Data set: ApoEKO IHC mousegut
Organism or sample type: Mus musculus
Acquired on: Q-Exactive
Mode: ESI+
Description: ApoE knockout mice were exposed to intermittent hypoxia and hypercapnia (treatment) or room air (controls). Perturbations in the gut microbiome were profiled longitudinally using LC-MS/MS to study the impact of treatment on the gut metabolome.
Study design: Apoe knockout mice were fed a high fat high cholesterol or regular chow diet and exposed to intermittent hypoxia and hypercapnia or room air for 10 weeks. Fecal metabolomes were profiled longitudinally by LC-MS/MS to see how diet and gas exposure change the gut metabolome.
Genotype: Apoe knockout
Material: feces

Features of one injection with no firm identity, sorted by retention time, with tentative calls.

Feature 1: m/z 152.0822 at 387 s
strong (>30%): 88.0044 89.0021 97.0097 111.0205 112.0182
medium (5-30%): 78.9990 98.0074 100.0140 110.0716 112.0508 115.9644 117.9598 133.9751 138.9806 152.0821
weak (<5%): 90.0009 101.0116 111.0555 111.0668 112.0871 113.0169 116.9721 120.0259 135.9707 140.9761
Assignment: Best ion formula, uncertain: C7H10N3O+. The call may need more than this one scan. Some main peaks are unassigned, so the spectrum may be mixed.

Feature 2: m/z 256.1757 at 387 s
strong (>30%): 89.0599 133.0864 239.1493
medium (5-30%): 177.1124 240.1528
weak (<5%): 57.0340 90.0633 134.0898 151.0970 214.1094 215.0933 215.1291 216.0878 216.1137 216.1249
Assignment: Likely pentaethylene glycol, OCCOCCOCCOCCOCCO (C10H22O6, [M+NH4]+). Class: Organooxygen compounds. Estimated probability 0.89.
Possible structures for C10H22O6 [M+NH4]+ (probability): pentaethylene glycol, OCCOCCOCCOCCOCCO, p=89% | something else, p=11%
Peaks: 89.0599 C4H9O2+ (loss of C6H17NO4) | 133.0864 C6H13O3+ (loss of C4H13NO3) | 151.0970 C6H15O4+ (loss of C4H11NO2) | 177.1124 C8H17O4+ (loss of C2H9NO2) | 239.1493 C10H23O6+ (loss of NH3)

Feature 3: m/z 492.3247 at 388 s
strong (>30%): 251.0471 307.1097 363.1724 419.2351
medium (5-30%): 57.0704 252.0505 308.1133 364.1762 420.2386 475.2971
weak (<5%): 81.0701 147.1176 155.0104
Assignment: [M+NH4]+ of C28H43O4P; best candidate, uncertain: bis(2,4-ditert-butylphenyl) hydrogen phosphate, CC(C)(C)c1ccc(OP(=O)(O)Oc2ccc(C(C)(C)C)cc2C(C)(C)C)c(C(C)(C)C)c1. Class: Organic phosphoric acids and derivatives. Estimated probability 0.64.
Possible structures for C28H43O4P [M+NH4]+ (probability): bis(2,4-ditert-butylphenyl) hydrogen phosphate, CC(C)(C)c1ccc(OP(=O)(O)Oc2ccc(C(C)(C)C)cc2C(C)(C)C)c(C(C)(C)C)c1, p=64% | bis(2,6-ditert-butylphenyl) hydrogen phosphate, CC(C)(C)c1cccc(C(C)(C)C)c1OP(=O)(O)Oc1c(C(C)(C)C)cccc1C(C)(C)C, p=4% | bis(3,5-ditert-butylphenyl) hydrogen phosphate, CC(C)(C)c1cc(OP(=O)(O)Oc2cc(C(C)(C)C)cc(C(C)(C)C)c2)cc(C(C)(C)C)c1, p=3% | something else, p=29%
Peaks: 57.0704 C4H9+ | 251.0471 C12H12O4P+ | 307.1097 C16H20O4P+ (loss of C12H27N) | 363.1724 C20H28O4P+ (loss of C8H19N) | 419.2351 C24H36O4P+ (loss of C4H11N) | 475.2971 C28H44O4P+ (loss of NH3)

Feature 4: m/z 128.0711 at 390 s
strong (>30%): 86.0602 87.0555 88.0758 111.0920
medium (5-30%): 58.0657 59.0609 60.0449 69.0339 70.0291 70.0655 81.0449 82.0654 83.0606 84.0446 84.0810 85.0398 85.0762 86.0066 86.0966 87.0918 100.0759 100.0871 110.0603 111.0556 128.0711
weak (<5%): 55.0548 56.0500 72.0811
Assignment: Best ion formula, uncertain: C6H10NO2+. Estimated probability 0.76.
Peaks: 55.0548 C4H7+ (loss of C2H3NO2) | 56.0500 C3H6N+ (loss of C3H4O2) | 58.0657 C3H8N+ (loss of C3H2O2) | 60.0449 C2H6NO+ (loss of C4H4O) | 69.0339 C4H5O+ (loss of C2H5NO) | 70.0291 C3H4NO+ (loss of C3H6O) | 70.0655 C4H8N+ (loss of C2H2O2) | 82.0654 C5H8N+ (loss of CH2O2) | 84.0446 C4H6NO+ (loss of C2H4O) | 84.0810 C5H10N+ (loss of CO2) | 86.0602 C4H8NO+ (loss of C2H2O) | 100.0759 C5H10NO+ (loss of CO) | 110.0603 C6H8NO+ (loss of H2O) | 128.0711 C6H10NO2+ precursor

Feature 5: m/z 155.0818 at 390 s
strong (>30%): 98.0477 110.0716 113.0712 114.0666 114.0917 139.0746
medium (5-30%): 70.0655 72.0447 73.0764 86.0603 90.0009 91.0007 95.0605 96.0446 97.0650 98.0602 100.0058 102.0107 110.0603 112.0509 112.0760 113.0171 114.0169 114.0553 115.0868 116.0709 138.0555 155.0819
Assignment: Ion C7H11N2O2+, likely [M+H]+ of C7H10N2O2; structure open.

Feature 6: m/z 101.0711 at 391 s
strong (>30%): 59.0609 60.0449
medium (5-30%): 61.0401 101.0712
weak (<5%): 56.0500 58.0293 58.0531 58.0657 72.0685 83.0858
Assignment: Best ion formula, uncertain: C4H9N2O+. Estimated probability 0.88.
Peaks: 58.0657 C3H8N+ (loss of HNCO) | 59.0609 C2H7N2+ (loss of C2H2O) | 60.0449 C2H6NO+ (loss of C2H3N) | 101.0712 C4H9N2O+ precursor

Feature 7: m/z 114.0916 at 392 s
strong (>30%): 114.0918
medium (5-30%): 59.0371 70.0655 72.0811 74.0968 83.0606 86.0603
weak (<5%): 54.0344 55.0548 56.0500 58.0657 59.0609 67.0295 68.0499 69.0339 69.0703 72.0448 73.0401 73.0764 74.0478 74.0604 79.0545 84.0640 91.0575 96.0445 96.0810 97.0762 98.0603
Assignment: Ion C6H12NO+, likely [M+H]+ of C6H11NO; structure open. Estimated probability 0.76.
Possible structures for C6H11NO [M+H]+ (probability): Caprolactam, OC1=NCCCCC1, p=48% | 3-iminohexan-2-one, CCCC(=N)C(C)=O, p=6% | something else, p=46%
Peaks: 54.0344 C3H4N+ (loss of C3H8O) | 55.0548 C4H7+ (loss of C2H5NO) | 56.0500 C3H6N+ (loss of C3H6O) | 58.0657 C3H8N+ (loss of C3H4O) | 68.0499 C4H6N+ (loss of C2H6O) | 69.0339 C4H5O+ (loss of C2H7N) | 69.0703 C5H9+ (loss of CH3NO) | 70.0655 C4H8N+ (loss of C2H4O) | 72.0448 C3H6NO+ (loss of C3H6) | 72.0811 C4H10N+ (loss of C2H2O) | 74.0604 C3H8NO+ (loss of C3H4) | 79.0545 C6H7+ (loss of H2O + NH3) | 86.0603 C4H8NO+ (loss of C2H4) | 96.0810 C6H10N+ (loss of H2O) | 98.0603 C5H8NO+ (loss of CH4) | 114.0918 C6H12NO+ precursor

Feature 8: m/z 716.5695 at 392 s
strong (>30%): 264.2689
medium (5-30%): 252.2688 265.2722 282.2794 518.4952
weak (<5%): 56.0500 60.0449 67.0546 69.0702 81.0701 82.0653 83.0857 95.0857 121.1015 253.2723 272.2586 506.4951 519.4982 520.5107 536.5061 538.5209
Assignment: Likely the lipid HexCer 34:1;O3 (C40H77NO9, [M+H]+). Estimated probability 0.73.
Peaks: 252.2688 C17H34N+ | 264.2689 C18H34N+ | 282.2794 C18H36NO+ | 518.4952 C34H64NO2+ (loss of C6H14O7) | 536.5061 C34H66NO3+ (loss of C6H12O6)

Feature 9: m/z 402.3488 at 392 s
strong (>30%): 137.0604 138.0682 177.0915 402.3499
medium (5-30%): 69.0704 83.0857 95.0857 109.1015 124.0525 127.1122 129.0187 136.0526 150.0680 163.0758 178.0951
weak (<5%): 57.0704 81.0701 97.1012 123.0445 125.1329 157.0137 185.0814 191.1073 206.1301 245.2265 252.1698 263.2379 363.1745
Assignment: Low-mass fragments fit 137.0604 C8H9O2+, 129.0187 C5H5O4+, 127.1122 C8H15O+, 109.1015 C8H13+, 95.0857 C7H11+, 83.0857 C6H11+, 81.0701 C6H9+, 69.0704 C5H9+.

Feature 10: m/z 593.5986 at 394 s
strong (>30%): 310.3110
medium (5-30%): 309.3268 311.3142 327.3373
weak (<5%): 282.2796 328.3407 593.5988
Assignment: Likely CCCCCCCCCCCCCCCCCC(=O)NCCNC(=O)CCCCCCCCCCCCCCCCC or a close isomer (C38H76N2O2, [M+H]+). Estimated probability 0.75.
Possible structures for C38H76N2O2 [M+H]+ (probability): CCCCCCCCCCCCCCCCCC(=O)NCCNC(=O)CCCCCCCCCCCCCCCCC, p=75% | something else, p=25%
Peaks: 309.3268 C20H41N2+ | 310.3110 C20H40NO+ | 327.3373 C20H43N2O+ | 593.5988 C38H77N2O2+ precursor

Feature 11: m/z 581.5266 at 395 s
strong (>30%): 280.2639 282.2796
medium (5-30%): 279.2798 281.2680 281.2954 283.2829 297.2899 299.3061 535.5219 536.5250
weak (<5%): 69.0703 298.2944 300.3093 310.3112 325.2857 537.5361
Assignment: Best ion formula, uncertain: C35H69N2O4+. A better scan would help confirm this. Estimated probability 0.70.
Peaks: 279.2798 C18H35N2+ | 280.2639 C18H34NO+ | 281.2954 C18H37N2+ | 282.2796 C18H36NO+ | 297.2899 C18H37N2O+ | 299.3061 C18H39N2O+ | 535.5219 C34H67N2O2+ (loss of CH2O2)

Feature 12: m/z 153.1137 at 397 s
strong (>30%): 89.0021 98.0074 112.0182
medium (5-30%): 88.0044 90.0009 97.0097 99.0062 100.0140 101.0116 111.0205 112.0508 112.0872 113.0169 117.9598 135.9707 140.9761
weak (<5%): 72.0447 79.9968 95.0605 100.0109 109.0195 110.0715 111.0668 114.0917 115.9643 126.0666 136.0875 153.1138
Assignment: Best ion formula, uncertain: C7H13N4+. This ion alone may not settle the call. Some main peaks are unassigned, so the spectrum may be mixed.

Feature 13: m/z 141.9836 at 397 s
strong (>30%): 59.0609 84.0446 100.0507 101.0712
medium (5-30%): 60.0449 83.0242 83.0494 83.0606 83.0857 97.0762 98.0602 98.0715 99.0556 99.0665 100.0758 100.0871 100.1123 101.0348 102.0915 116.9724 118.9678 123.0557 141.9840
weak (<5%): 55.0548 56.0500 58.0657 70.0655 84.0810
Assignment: No confident match or formula.

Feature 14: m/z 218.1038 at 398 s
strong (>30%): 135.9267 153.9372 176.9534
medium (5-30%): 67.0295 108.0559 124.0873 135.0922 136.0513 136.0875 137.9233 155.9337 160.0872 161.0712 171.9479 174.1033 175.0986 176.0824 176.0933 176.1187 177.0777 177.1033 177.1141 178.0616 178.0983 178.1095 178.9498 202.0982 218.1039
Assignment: Low-mass fragments fit 174.1033 C10H12N3+, 160.0872 C9H10N3+, 136.0875 C7H10N3+, 135.0922 C8H11N2+, 124.0873 C6H10N3+, 108.0559 C5H6N3+, 67.0295 C3H3N2+.

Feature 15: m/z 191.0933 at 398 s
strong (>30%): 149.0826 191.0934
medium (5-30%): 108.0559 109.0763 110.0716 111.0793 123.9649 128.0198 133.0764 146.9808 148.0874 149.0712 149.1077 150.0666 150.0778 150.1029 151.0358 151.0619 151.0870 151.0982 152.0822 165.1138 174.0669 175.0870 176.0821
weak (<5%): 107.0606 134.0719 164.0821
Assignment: Best ion formula, uncertain: C9H11N4O+. Estimated probability 0.53.
Peaks: 107.0606 C6H7N2+ (loss of C3H4N2O) | 108.0559 C5H6N3+ (loss of C4H5NO) | 109.0763 C6H9N2+ (loss of C3H2N2O) | 110.0716 C5H8N3+ (loss of C4H3NO) | 133.0764 C8H9N2+ (loss of CH2N2O) | 134.0719 C7H8N3+ (loss of C2H3NO) | 148.0874 C8H10N3+ (loss of HNCO) | 149.0712 C8H9N2O+ (loss of CH2N2) | 149.0826 C7H9N4+ (loss of C2H2O) | 150.0666 C7H8N3O+ (loss of C2H3N) | 151.0619 C6H7N4O+ (loss of C3H4) | 151.0870 C8H11N2O+ (loss of CN2) | 152.0822 C7H10N3O+ (loss of C2HN) | 164.0821 C8H10N3O+ (loss of HCN) | 174.0669 C9H8N3O+ (loss of NH3) | 191.0934 C9H11N4O+ precursor
